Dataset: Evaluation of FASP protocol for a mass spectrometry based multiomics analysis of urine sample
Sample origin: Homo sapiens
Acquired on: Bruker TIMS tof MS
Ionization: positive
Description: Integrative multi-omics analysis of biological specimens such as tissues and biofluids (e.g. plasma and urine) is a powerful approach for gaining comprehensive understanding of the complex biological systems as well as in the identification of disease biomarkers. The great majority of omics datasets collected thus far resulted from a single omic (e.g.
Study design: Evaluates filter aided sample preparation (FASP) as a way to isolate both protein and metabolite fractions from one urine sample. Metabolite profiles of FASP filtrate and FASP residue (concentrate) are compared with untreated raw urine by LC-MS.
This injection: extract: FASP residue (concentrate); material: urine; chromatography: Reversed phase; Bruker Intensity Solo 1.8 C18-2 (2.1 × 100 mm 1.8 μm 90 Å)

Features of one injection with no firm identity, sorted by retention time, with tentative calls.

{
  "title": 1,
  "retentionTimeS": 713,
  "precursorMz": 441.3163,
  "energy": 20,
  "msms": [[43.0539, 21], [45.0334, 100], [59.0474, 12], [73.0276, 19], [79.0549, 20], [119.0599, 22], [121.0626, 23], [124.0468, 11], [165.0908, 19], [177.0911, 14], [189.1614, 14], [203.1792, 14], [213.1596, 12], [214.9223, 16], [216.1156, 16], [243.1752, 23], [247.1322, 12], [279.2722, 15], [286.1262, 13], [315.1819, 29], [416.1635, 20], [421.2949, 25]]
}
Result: Fragments with one fitting formula: 119.0599 C7H7N2+, 45.0334 C2H5O+, 43.0539 C3H7+. No formula scored well. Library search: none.

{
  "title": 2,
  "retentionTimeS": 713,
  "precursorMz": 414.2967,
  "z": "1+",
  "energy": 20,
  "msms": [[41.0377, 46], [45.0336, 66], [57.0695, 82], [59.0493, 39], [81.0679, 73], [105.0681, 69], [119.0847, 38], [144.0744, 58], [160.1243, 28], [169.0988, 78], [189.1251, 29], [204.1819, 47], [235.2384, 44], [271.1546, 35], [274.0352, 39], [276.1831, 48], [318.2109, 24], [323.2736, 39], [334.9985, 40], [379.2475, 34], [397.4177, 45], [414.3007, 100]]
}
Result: Fragments with one fitting formula: 119.0847 C9H11+, 57.0695 C4H9+, 45.0336 C2H5O+. No formula scored well. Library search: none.

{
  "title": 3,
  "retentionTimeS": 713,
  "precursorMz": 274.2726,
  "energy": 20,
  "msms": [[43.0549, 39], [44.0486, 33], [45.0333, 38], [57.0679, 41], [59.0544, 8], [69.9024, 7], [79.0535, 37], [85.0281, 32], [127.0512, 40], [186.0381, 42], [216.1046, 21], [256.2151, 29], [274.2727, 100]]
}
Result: Fragments with one fitting formula: 45.0333 C2H5O+. No formula scored well. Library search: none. The spectrum may be mixed.

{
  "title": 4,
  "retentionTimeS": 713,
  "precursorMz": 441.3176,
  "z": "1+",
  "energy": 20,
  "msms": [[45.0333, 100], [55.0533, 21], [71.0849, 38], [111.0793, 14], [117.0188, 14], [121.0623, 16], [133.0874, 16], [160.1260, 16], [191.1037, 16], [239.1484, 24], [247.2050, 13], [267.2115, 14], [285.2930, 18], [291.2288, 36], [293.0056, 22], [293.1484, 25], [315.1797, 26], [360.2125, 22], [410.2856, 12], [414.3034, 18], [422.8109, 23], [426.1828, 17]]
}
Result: Fragments with one fitting formula: 71.0849 C5H11+, 55.0533 C4H7+, 45.0333 C2H5O+. No formula scored well. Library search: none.

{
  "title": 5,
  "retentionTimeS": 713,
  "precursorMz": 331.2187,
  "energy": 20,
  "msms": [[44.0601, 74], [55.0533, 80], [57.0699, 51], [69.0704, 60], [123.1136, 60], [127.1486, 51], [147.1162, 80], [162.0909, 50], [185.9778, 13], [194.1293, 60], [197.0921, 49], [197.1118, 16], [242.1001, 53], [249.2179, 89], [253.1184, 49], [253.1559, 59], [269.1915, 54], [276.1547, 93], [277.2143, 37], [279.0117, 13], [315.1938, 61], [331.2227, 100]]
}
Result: Fragments with one fitting formula: 147.1162 C11H15+, 57.0699 C4H9+. No formula scored well. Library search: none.

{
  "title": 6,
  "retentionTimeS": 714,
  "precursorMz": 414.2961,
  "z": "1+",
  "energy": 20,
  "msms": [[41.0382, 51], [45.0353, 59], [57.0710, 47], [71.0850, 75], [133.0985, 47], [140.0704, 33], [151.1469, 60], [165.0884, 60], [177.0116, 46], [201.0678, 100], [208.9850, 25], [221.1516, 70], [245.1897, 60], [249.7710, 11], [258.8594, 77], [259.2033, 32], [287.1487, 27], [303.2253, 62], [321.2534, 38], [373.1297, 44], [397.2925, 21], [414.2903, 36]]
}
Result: Fragments with one fitting formula: 151.1469 C11H19+, 71.0850 C5H11+, 41.0382 C3H5+. No formula scored well. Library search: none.

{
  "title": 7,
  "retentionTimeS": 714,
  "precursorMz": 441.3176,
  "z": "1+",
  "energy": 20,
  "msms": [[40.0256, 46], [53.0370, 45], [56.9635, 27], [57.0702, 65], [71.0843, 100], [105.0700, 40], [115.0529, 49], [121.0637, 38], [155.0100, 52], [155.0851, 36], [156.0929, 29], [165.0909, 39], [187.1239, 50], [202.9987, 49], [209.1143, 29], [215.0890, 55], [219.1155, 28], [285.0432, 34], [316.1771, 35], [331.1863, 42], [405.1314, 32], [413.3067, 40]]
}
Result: Best ion formula, uncertain: C25H45O6+. The call may need more than this one scan.

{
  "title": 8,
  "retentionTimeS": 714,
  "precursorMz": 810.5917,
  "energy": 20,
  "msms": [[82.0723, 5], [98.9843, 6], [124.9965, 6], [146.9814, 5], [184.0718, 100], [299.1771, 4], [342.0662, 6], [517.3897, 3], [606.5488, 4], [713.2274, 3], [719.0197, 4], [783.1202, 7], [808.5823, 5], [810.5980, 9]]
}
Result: Probably PC 38:4, C46H84NO8P, as [M+H]+. A better scan would help confirm this. (p = 0.75)

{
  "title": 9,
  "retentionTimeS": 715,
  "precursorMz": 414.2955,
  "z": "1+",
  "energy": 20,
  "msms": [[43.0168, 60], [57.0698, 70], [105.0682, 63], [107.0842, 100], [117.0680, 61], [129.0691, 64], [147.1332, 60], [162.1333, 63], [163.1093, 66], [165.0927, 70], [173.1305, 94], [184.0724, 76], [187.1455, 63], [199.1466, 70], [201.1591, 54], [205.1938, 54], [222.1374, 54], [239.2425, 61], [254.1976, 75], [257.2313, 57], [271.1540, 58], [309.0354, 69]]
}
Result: Fragments with one fitting formula: 129.0691 C10H9+, 107.0842 C8H11+, 57.0698 C4H9+. No formula scored well. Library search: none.

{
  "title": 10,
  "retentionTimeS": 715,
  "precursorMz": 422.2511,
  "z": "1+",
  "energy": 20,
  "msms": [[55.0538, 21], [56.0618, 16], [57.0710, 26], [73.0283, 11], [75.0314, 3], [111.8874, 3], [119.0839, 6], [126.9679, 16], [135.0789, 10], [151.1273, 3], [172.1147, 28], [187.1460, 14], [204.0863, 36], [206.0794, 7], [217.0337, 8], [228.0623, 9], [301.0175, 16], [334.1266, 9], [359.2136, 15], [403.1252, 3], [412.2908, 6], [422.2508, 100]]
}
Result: Fragments with one fitting formula: 73.0283 C3H5O2+, 55.0538 C4H7+. No formula scored well. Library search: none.

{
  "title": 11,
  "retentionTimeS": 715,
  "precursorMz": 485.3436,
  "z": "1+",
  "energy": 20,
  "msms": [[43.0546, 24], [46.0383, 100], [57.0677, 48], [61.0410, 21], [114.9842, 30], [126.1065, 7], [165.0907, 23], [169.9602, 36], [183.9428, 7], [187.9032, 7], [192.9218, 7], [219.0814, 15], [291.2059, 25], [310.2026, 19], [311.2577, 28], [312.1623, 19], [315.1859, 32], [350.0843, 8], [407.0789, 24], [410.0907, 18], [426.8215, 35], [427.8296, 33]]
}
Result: Best ion formula, uncertain: C27H49O7+. A better scan would help confirm this. Some main peaks are unassigned, so the spectrum may be mixed.

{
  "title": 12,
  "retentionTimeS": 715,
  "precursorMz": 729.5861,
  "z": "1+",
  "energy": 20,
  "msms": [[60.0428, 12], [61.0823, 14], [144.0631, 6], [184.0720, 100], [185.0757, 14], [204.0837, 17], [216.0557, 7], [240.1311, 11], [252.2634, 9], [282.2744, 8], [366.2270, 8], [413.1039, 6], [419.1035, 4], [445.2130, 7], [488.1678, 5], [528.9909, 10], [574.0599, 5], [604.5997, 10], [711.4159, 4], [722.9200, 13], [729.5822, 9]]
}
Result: A weak lead: SM 36:2;O2, C41H81N2O6P, [M+H]+. A better scan would help confirm this. (p = 0.68) The spectrum may be mixed.

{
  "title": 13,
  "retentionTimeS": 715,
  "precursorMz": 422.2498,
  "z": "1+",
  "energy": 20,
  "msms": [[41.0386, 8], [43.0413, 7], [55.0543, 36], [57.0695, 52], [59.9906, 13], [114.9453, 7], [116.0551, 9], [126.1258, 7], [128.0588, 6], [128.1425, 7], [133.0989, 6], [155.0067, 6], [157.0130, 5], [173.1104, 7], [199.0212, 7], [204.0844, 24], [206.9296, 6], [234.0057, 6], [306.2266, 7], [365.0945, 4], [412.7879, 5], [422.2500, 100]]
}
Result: Peaks explained: 204.0844 C8H14NO5+, 57.0695 C4H9+, 55.0543 C4H7+, 41.0386 C3H5+. Best ion formula, uncertain: C23H36NO6+. (p = 0.57)

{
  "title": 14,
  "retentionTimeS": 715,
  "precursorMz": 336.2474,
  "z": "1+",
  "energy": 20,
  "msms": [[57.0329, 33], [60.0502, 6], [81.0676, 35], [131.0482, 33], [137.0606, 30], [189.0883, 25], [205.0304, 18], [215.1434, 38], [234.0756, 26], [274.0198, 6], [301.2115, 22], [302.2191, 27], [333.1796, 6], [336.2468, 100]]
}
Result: Mass differences fit H2O + NH3 to 301.2115. Fragments with one fitting formula: 57.0329 C3H5O+. No formula scored well. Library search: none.

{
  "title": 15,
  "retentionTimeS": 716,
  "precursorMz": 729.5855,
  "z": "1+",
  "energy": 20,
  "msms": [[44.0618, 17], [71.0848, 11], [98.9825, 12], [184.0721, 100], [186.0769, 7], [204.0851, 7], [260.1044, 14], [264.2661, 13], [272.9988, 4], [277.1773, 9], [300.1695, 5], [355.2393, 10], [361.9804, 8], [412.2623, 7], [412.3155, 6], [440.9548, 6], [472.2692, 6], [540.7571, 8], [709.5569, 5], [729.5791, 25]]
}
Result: Main product ions: 264.2661 C18H34N+, 184.0721 C5H15NO4P+, 98.9825 H4O4P+, 71.0848 C5H11+. A weak lead: SM 36:2;O2, C41H81N2O6P, [M+H]+. (p = 0.57) The spectrum may be mixed.

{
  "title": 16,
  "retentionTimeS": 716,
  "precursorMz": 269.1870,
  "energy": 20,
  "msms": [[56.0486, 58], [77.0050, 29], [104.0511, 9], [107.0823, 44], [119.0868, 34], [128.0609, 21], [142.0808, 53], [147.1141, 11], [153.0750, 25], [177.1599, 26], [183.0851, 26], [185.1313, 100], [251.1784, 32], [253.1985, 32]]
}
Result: Fragments with one fitting formula: 56.0486 C3H6N+. No formula scored well. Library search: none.

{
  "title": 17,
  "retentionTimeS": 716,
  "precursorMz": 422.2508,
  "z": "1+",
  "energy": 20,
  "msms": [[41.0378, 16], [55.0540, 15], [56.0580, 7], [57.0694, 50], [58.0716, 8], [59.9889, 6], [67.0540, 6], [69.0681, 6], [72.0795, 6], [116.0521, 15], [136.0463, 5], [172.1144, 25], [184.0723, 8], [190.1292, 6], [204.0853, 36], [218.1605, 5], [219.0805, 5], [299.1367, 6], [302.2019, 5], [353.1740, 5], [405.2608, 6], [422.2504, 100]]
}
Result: Fragments with one fitting formula: 57.0694 C4H9+, 55.0540 C4H7+, 41.0378 C3H5+. No formula scored well. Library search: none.

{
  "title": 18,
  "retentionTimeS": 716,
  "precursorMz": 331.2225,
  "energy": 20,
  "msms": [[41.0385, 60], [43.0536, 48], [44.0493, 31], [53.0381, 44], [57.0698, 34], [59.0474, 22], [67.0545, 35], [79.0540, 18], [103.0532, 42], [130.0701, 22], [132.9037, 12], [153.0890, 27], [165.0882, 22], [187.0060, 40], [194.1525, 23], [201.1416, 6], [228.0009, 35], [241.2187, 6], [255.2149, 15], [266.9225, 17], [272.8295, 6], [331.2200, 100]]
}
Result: Fragments with one fitting formula: 53.0381 C4H5+, 43.0536 C3H7+, 41.0385 C3H5+. No formula scored well. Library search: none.

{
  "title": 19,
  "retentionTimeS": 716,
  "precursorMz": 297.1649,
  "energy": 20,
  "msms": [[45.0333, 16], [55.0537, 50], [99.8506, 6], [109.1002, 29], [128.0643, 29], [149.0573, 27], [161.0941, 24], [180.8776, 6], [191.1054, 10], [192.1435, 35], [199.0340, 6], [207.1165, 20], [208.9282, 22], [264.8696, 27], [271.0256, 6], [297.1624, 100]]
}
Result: Fragments with one fitting formula: 109.1002 C8H13+, 55.0537 C4H7+, 45.0333 C2H5O+. No formula scored well. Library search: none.

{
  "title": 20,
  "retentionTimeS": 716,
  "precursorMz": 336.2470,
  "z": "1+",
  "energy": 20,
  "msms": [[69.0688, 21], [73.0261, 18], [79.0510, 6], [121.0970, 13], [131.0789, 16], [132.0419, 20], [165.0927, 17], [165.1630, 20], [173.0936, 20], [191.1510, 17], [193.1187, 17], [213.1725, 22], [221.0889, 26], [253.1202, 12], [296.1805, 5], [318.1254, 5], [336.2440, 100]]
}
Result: Fragments with one fitting formula: 165.1630 C12H21+, 69.0688 C5H9+. No formula scored well. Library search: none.

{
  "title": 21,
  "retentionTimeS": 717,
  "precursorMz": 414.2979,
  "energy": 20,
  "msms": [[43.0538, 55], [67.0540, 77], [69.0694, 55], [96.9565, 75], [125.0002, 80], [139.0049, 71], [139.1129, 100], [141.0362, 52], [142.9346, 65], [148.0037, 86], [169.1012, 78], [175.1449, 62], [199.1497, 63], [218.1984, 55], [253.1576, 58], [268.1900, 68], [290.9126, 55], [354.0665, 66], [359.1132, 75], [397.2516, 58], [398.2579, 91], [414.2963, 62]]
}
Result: Fragments with one fitting formula: 69.0694 C5H9+, 67.0540 C5H7+, 43.0538 C3H7+. No formula scored well. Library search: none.

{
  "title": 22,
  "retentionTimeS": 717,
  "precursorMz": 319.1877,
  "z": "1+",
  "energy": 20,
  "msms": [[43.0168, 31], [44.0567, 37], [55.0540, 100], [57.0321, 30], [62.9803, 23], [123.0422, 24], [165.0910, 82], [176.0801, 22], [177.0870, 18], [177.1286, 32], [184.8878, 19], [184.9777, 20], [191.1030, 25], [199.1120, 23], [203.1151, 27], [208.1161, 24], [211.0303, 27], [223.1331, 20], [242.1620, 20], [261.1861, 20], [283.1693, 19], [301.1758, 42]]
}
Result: Peaks explained: 123.0422 C7H7O2+, 55.0540 C4H7+, 43.0168 C2H3O+. Best ion formula, uncertain: C19H27O4+.
